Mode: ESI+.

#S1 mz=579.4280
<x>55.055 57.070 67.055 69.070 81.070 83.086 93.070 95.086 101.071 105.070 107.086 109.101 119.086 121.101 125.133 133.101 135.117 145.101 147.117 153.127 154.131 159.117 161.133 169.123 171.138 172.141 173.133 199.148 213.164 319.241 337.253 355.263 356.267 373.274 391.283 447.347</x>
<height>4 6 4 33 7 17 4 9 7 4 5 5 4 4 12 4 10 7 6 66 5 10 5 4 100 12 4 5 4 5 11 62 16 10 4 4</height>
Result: Low-mass fragments fit 161.133 C12H17+, 159.117 C12H15+, 147.117 C11H15+, 145.101 C11H13+, 135.117 C10H15+, 125.133 C9H17+, 109.101 C8H13+, 107.086 C8H11+, 101.071 C4H9N2O+, 95.086 C7H11+, 83.086 C6H11+, 81.070 C6H9+, 69.070 C5H9+, 57.070 C4H9+. No confident formula. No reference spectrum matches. Eluted at 5.3 min.

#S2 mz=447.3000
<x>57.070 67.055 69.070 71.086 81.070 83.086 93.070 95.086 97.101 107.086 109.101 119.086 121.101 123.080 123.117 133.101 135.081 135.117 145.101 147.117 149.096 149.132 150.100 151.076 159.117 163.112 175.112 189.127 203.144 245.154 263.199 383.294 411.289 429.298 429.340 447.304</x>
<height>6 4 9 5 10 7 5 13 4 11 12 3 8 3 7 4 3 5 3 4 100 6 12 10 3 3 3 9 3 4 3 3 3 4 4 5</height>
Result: Low-mass fragments fit 149.132 C11H17+, 123.117 C9H15+, 121.101 C9H13+, 109.101 C8H13+, 107.086 C8H11+, 95.086 C7H11+, 83.086 C6H11+, 81.070 C6H9+, 71.086 C5H11+, 69.070 C5H9+, 57.070 C4H9+. Tentative formulas, best first: C29H39N2O2+ 0.30. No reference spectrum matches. Eluted at 5.3 min.

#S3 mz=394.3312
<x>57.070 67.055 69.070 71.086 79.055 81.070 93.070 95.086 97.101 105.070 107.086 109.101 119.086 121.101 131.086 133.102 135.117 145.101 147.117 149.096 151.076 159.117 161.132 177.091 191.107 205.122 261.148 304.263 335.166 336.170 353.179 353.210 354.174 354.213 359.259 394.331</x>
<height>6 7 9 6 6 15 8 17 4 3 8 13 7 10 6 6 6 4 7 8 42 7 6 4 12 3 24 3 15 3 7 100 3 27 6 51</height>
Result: Best ion formula, uncertain: C22H45NNaO3+. Another ion of the same compound would help confirm this. Eluted at 5.3 min.

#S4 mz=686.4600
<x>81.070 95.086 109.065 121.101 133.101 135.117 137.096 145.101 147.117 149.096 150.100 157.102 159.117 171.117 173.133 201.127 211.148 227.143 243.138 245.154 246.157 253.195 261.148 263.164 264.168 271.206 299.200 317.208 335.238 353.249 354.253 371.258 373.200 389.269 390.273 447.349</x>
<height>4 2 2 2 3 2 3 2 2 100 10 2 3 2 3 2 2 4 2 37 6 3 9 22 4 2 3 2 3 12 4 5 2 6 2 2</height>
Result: Best ion formula, uncertain: C40H64NO8+. Eluted at 5.3 min.
Assigned peaks: 389.269: C24H37O4+; 371.258: C24H35O3+; 353.249: C24H33O2+; 263.164: C16H23O3+; 261.148: C16H21O3+; 245.154: C16H21O2+; 227.143: C16H19O+; 149.096: C10H13O+; 81.070: C6H9+

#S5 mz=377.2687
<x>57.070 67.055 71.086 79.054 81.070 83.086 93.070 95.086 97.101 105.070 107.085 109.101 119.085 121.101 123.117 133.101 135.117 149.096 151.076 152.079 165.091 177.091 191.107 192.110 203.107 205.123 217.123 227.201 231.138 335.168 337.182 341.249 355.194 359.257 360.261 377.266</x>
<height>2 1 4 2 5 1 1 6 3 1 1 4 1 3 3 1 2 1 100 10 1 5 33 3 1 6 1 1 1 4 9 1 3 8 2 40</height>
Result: [M+H]+ of C23H36O4; best candidate, uncertain: 9'-Carboxy-gamma-chromanol, Cc1c(O)cc2c(c1C)OC(C)(CCCC(C)CCCC(C)C(=O)O)CC2. Class: Benzopyrans. Eluted at 5.4 min.
Chance of each structure for C23H36O4 [M+H]+: 0.67 9'-Carboxy-gamma-chromanol, Cc1c(O)cc2c(c1C)OC(C)(CCCC(C)CCCC(C)C(=O)O)CC2; 0.33 none of these
Assigned peaks: 377.266: C23H37O4+ precursor; 359.257: C23H35O3+; 205.123: C13H17O2+; 191.107: C12H15O2+; 177.091: C11H13O2+; 151.076: C9H11O2+; 109.101: C8H13+; 95.086: C7H11+; 81.070: C6H9+

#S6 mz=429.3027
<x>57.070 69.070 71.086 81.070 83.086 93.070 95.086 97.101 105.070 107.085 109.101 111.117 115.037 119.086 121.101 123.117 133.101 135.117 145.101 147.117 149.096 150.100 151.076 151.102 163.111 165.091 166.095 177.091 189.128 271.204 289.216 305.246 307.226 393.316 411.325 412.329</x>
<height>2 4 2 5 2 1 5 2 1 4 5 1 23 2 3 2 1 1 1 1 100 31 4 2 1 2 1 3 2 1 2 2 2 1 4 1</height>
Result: Best ion formula, uncertain: C27H41O4+. May be an in-source fragment. Eluted at 5.4 min.
Assigned peaks: 149.096: C10H13O+; 109.101: C8H13+; 95.086: C7H11+; 81.070: C6H9+; 69.070: C5H9+

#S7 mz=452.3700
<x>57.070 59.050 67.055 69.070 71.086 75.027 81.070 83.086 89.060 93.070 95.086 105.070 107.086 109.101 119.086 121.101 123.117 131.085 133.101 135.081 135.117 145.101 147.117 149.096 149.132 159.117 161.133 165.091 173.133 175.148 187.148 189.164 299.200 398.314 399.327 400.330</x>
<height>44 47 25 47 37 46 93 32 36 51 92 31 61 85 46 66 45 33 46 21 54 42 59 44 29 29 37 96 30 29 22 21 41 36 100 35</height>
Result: Low-mass fragments fit 173.133 C13H17+, 161.133 C12H17+, 159.117 C12H15+, 149.132 C11H17+, 149.096 C10H13O+, 147.117 C11H15+, 145.101 C11H13+, 135.117 C10H15+, 133.101 C10H13+, 131.085 C10H11+, 123.117 C9H15+, 121.101 C9H13+, 119.086 C9H11+, 109.101 C8H13+, 107.086 C8H11+, 105.070 C8H9+, 95.086 C7H11+, 93.070 C7H9+, 89.060 C4H9O2+, 83.086 C6H11+, 81.070 C6H9+, 71.086 C5H11+, 69.070 C5H9+, 67.055 C5H7+, 59.050 C3H7O+, 57.070 C4H9+. Often a marker: 89.060 (polyethylene glycol unit); isomers are possible. No confident formula. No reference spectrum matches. Eluted at 5.4 min.

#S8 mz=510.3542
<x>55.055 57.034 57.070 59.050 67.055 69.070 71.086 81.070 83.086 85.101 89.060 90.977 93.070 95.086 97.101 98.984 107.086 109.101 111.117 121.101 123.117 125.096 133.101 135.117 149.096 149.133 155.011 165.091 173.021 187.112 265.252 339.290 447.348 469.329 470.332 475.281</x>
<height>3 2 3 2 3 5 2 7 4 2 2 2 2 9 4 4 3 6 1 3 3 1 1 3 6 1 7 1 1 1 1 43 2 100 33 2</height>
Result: Low-mass fragments fit 109.101 C8H13+, 95.086 C7H11+, 81.070 C6H9+, 69.070 C5H9+. Tentative formulas, best first: C27H48N3O6+ 0.19. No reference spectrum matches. Eluted at 5.5 min.

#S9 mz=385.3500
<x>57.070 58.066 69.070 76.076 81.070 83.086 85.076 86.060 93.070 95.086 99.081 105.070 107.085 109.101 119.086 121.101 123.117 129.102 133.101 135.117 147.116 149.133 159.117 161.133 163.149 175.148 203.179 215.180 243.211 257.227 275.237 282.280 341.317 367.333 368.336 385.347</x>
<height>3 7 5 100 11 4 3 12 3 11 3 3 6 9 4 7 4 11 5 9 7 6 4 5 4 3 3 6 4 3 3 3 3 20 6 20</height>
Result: Low-mass fragments fit 161.133 C12H17+, 149.133 C11H17+, 135.117 C10H15+, 121.101 C9H13+, 109.101 C8H13+, 107.085 C8H11+, 95.086 C7H11+, 86.060 C4H8NO+, 81.070 C6H9+, 76.076 C3H10NO+, 58.066 C3H8N+. No confident formula. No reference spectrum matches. Eluted at 5.5 min.

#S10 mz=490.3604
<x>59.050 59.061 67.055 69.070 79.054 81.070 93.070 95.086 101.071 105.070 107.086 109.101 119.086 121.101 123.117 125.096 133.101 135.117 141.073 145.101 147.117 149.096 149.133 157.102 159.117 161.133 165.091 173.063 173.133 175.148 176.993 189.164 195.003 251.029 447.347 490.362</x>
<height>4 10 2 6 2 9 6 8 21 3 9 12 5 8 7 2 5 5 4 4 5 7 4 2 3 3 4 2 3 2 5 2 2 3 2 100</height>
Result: Low-mass fragments fit 173.133 C13H17+, 161.133 C12H17+, 159.117 C12H15+, 157.102 C12H13+, 149.133 C11H17+, 147.117 C11H15+, 145.101 C11H13+, 135.117 C10H15+, 133.101 C10H13+, 123.117 C9H15+, 121.101 C9H13+, 119.086 C9H11+, 109.101 C8H13+, 107.086 C8H11+, 105.070 C8H9+, 101.071 C4H9N2O+, 95.086 C7H11+, 93.070 C7H9+, 81.070 C6H9+, 79.054 C6H7+, 69.070 C5H9+, 67.055 C5H7+, 59.061 C2H7N2+, 59.050 C3H7O+. No confident formula. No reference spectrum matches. Eluted at 5.5 min.

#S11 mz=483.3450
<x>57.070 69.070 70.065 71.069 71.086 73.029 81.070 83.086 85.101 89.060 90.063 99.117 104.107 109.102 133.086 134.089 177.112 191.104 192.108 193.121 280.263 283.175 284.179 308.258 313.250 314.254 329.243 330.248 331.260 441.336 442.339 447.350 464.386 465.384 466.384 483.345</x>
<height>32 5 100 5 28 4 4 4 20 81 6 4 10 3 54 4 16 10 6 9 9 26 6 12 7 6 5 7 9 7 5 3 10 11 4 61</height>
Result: Low-mass fragments fit 104.107 C5H14NO+, 89.060 C4H9O2+, 85.101 C6H13+, 71.086 C5H11+, 70.065 C4H8N+, 69.070 C5H9+, 57.070 C4H9+. Often a marker: 89.060 (polyethylene glycol unit), 70.065 (proline immonium); isomers are possible. No confident formula. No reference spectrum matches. Eluted at 5.5 min.

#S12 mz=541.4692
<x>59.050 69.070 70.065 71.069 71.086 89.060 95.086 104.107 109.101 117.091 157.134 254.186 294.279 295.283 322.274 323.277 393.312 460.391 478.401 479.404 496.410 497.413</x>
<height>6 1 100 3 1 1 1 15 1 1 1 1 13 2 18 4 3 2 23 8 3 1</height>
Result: Low-mass fragments fit 104.107 C5H14NO+, 70.065 C4H8N+, 59.050 C3H7O+. Often a marker: 104.107 (choline), 70.065 (proline immonium); isomers are possible. No confident formula. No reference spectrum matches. Eluted at 5.6 min.

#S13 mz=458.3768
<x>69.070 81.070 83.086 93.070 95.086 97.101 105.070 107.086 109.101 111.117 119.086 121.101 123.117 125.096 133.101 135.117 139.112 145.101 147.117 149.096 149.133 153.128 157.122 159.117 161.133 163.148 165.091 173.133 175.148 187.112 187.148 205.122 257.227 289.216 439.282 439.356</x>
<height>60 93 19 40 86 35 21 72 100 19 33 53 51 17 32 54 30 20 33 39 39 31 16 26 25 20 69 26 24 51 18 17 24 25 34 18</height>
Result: Low-mass fragments fit 173.133 C13H17+, 163.148 C12H19+, 161.133 C12H17+, 159.117 C12H15+, 149.133 C11H17+, 147.117 C11H15+, 145.101 C11H13+, 135.117 C10H15+, 133.101 C10H13+, 123.117 C9H15+, 121.101 C9H13+, 119.086 C9H11+, 111.117 C8H15+, 109.101 C8H13+, 107.086 C8H11+, 105.070 C8H9+, 97.101 C7H13+, 95.086 C7H11+, 93.070 C7H9+, 83.086 C6H11+, 81.070 C6H9+, 69.070 C5H9+. No confident formula. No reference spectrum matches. Eluted at 5.6 min.

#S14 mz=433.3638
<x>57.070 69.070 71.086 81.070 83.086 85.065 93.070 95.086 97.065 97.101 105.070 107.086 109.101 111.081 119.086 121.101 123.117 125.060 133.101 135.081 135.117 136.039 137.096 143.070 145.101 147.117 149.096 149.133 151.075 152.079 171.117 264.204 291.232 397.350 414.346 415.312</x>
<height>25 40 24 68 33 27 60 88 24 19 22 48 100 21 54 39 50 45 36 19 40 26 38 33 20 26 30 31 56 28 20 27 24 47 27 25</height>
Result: Low-mass fragments fit 171.117 C13H15+, 149.133 C11H17+, 149.096 C10H13O+, 147.117 C11H15+, 145.101 C11H13+, 135.117 C10H15+, 133.101 C10H13+, 123.117 C9H15+, 121.101 C9H13+, 119.086 C9H11+, 109.101 C8H13+, 107.086 C8H11+, 105.070 C8H9+, 97.101 C7H13+, 95.086 C7H11+, 93.070 C7H9+, 83.086 C6H11+, 81.070 C6H9+, 71.086 C5H11+, 69.070 C5H9+, 57.070 C4H9+. Tentative formulas, best first: C23H49N2O5+ 0.47. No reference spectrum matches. Eluted at 5.6 min.

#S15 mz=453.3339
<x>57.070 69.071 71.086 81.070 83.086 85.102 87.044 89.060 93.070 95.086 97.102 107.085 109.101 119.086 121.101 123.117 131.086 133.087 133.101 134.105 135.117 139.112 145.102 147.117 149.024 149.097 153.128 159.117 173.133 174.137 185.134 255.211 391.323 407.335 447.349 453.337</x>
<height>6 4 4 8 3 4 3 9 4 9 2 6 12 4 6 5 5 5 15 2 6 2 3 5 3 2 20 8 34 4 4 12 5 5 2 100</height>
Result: Ion C30H45O3+, likely [M+H]+ of C30H44O3; structure open. Eluted at 5.6 min.
Assigned peaks: 453.337: C30H45O3+ precursor; 255.211: C19H27+; 185.134: C14H17+; 173.133: C13H17+; 159.117: C12H15+; 153.128: C10H17O+; 149.097: C10H13O+; 147.117: C11H15+; 145.102: C11H13+; 139.112: C9H15O+; 135.117: C10H15+; 133.101: C10H13+; 131.086: C10H11+; 123.117: C9H15+; 121.101: C9H13+; 119.086: C9H11+; 109.101: C8H13+; 107.085: C8H11+; 97.102: C7H13+; 95.086: C7H11+; 93.070: C7H9+; 87.044: C4H7O2+; 85.102: C6H13+; 83.086: C6H11+; 81.070: C6H9+; 71.086: C5H11+; 69.071: C5H9+; 57.070: C4H9+

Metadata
Organism or sample type: Rattus norvegicus
Acquired on: Q Exactive
Study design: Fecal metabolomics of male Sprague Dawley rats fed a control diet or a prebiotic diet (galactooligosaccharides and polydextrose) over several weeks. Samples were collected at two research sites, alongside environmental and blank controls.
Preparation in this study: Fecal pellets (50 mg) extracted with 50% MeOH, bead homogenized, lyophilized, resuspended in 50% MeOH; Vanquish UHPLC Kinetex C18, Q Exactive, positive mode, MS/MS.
Material: feces
Dataset: ONR RatStudy
Keywords: Sleep Deprivation
Accession: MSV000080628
